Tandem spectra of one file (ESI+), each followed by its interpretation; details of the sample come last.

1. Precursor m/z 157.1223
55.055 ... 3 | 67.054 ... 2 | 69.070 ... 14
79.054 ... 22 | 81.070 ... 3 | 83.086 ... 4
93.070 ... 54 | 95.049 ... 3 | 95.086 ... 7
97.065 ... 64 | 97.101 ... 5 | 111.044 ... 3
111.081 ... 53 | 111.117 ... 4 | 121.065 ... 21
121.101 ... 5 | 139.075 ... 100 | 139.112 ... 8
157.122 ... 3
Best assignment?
Likely formula C9H16O2 ([M+H]+, ion C9H17O2+). Estimated probability 0.98. Observed at 491 s.
Assigned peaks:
  157.122: C9H17O2+ (precursor)
  139.112: C9H15O+ (H2O lost)
  121.101: C9H13+ (2 H2O lost)
  111.081: C7H11O+ (C2H6O lost)
  97.101: C7H13+ (C2H4O2 lost)
  97.065: C6H9O+ (C3H8O lost)
  95.086: C7H11+ (C2H6O2 lost)
  93.070: C7H9+ (C2H8O2 lost)
  79.054: C6H7+ (C3H10O2 lost)
  69.070: C5H9+ (C4H8O2 lost)

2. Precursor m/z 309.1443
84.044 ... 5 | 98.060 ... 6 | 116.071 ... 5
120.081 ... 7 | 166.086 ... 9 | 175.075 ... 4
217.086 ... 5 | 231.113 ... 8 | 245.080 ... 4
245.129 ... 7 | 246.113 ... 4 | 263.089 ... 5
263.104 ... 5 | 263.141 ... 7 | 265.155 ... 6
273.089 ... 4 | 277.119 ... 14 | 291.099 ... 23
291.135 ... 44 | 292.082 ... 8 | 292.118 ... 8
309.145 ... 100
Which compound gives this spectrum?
Best ion formula, uncertain: C15H21N2O5+. Estimated probability 0.89. Observed at 492 s.
Assigned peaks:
  309.145: C15H21N2O5+ (precursor)
  292.118: C15H18NO5+ (NH3 lost)
  291.135: C15H19N2O4+ (H2O lost)
  277.119: C14H17N2O4+ (CH4O lost)
  265.155: C14H21N2O3+ (CO2 lost)
  246.113: C14H16NO3+ (CH5NO2 lost)
  245.129: C14H17N2O2+ (CH2O2 + H2O lost)
  245.080: C14H13O4+ (CH8N2O lost)
  231.113: C13H15N2O2+ (C2H6O3 lost)
  217.086: C13H13O3+ (C2H8N2O2 lost)
  175.075: C11H11O2+
  166.086: C9H12NO2+
  120.081: C8H10N+
  116.071: C5H10NO2+
  98.060: C5H8NO+
  84.044: C4H6NO+

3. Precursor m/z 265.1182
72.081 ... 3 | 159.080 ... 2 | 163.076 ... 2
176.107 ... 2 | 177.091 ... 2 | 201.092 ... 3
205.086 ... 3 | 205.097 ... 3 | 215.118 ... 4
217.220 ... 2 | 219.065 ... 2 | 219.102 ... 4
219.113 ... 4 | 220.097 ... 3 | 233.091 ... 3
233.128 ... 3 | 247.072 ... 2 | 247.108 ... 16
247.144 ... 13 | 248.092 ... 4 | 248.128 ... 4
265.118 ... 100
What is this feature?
Likely formula C13H16N2O4 ([M+H]+, ion C13H17N2O4+). Estimated probability 0.84. Observed at 492 s.
Chance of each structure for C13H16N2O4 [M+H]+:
  Phenylacetylglutamine, NC(=O)CCC(NC(=O)Cc1ccccc1)C(=O)O (0.30)
  COc1ccc(C2=NNC(=O)CC2CO)cc1OC (0.26)
  not listed (0.44)
Assigned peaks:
  265.118: C13H17N2O4+ (precursor)
  248.092: C13H14NO4+ (NH3 lost)
  247.108: C13H15N2O3+ (H2O lost)
  220.097: C12H14NO3+ (CH3NO lost)
  219.113: C12H15N2O2+ (CH2O2 lost)
  219.065: C12H11O4+ (CH6N2 lost)
  205.097: C11H13N2O2+ (C2H4O2 lost)
  205.086: C12H13O3+ (CH4N2O lost)
  177.091: C11H13O2+ (C2H4N2O2 lost)
  176.107: C11H14NO+ (C2H3NO3 lost)
  163.076: C10H11O2+
  159.080: C11H11O+
  72.081: C4H10N+

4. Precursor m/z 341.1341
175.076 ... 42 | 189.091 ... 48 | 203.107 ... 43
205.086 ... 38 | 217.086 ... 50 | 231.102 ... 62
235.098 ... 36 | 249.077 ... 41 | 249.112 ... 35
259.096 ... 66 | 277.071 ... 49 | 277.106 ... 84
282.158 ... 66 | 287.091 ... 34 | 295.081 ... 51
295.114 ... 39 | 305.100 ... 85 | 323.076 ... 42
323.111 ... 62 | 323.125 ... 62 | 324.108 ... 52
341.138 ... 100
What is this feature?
Best ion formula, uncertain: C15H21N2O7+. This spectrum alone may not be enough to confirm it. Estimated probability 0.72. Observed at 493 s.
Assigned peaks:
  341.138: C15H21N2O7+ (precursor)
  324.108: C15H18NO7+ (NH3 lost)
  323.125: C15H19N2O6+ (H2O lost)
  295.081: C14H15O7+ (CH6N2 lost)
  277.071: C14H13O6+ (CH8N2O lost)
  249.112: C14H17O4+ (CH4N2O3 lost)
  249.077: C13H13O5+ (C2H8N2O2 lost)
  231.102: C14H15O3+
  217.086: C13H13O3+
  205.086: C12H13O3+
  203.107: C13H15O2+
  189.091: C12H13O2+
  175.076: C11H11O2+

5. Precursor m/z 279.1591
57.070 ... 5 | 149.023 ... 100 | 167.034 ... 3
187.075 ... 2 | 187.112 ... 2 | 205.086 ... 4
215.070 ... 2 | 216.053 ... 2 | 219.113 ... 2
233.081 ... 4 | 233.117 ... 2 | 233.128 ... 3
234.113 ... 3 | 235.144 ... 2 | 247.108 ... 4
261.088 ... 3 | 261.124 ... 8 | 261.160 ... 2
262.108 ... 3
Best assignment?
Tentatively Dibutyl phthalate, CCCCOC(=O)c1ccccc1C(=O)OCCCC or a related isomer (C16H22O4, [M+H]+). Class: Benzene and substituted derivatives. Estimated probability 0.52. Observed at 494 s.
Chance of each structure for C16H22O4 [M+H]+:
  Dibutyl phthalate, CCCCOC(=O)c1ccccc1C(=O)OCCCC (0.24)
  Octyl hydrogen phthalate, CCCCCCCCOC(=O)c1ccccc1C(=O)O (0.08)
  Butyl isobutyl phthalate, CCCCOC(=O)c1ccccc1C(=O)OCC(C)C (0.05)
  Diisobutyl phthalate, CC(C)COC(=O)c1ccccc1C(=O)OCC(C)C (0.04)
  not listed (0.59)
Assigned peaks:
  205.086: C12H13O3+ (C4H10O lost)
  149.023: C8H5O3+
  57.070: C4H9+

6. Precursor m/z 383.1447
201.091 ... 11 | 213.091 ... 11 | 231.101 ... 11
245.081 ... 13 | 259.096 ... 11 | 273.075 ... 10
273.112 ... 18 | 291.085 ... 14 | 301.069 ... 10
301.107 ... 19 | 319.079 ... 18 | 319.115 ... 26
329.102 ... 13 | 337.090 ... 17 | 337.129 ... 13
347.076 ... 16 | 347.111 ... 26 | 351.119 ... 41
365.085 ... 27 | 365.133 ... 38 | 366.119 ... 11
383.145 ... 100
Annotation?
Best ion formula, uncertain: C17H23N2O8+. This scan alone may not settle the call. Estimated probability 0.88. Observed at 494 s.
Assigned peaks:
  383.145: C17H23N2O8+ (precursor)
  366.119: C17H20NO8+ (NH3 lost)
  351.119: C16H19N2O7+ (CH4O lost)
  273.112: C16H17O4+
  259.096: C15H15O4+
  245.081: C14H13O4+
  231.101: C14H15O3+
  213.091: C14H13O2+
  201.091: C13H13O2+

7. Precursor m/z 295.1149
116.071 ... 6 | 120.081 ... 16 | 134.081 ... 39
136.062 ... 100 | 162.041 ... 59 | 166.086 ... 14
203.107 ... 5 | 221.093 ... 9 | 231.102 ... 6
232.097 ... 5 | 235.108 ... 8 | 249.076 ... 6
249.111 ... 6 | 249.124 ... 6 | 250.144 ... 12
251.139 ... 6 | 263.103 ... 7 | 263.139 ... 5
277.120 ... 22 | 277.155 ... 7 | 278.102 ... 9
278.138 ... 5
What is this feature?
Likely formula C11H14N6O4 ([M+H]+, ion C11H15N6O4+). Estimated probability 0.85. Observed at 494 s.
Chance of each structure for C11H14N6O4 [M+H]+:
  NC(=O)Nc1ncnc2c1ncn2C1CC(O)C(CO)O1 (0.09)
  O=C(Nc1ncnc2nc[nH]c12)NC1COC(CO)C1O (in silico) (0.03)
  not listed (0.88)
Assigned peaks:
  249.111: C10H13N6O2+ (CH2O2 lost)
  162.041: C6H4N5O+
  136.062: C5H6N5+
  134.081: C5H12NO3+
  120.081: C8H10N+
  116.071: C5H10NO2+

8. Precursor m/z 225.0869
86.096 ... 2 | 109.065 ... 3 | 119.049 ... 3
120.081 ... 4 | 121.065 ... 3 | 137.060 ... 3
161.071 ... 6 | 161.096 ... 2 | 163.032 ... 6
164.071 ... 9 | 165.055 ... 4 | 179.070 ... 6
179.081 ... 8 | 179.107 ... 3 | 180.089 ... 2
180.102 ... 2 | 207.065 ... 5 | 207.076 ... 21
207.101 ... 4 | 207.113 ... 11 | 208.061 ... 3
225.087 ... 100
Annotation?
Likely formula C10H12N2O4 ([M+H]+, ion C10H13N2O4+). Estimated probability 0.85. Observed at 494 s.
Assigned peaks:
  225.087: C10H13N2O4+ (precursor)
  208.061: C10H10NO4+ (NH3 lost)
  207.076: C10H11N2O3+ (H2O lost)
  180.089: C9H12N2O2+•
  179.081: C9H11N2O2+ (CH2O2 lost)
  165.055: C9H9O3+ (CH4N2O lost)
  164.071: C9H10NO2+ (CH3NO2 lost)
  161.071: C9H9N2O+ (CH2O2 + H2O lost)
  137.060: C8H9O2+ (C2H4N2O2 lost)
  121.065: C8H9O+
  120.081: C8H10N+
  119.049: C8H7O+
  109.065: C7H9O+

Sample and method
Listed for the study as a whole: Synechococcus, environmental samples
Mass spectrometer: Q Exactive HF
Preparation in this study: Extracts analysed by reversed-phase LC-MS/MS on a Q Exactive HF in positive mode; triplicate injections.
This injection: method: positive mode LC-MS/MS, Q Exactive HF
Dataset: DOM Interlab-LCMS 2021 - Lab24
Keywords: InterLab Study, DOM
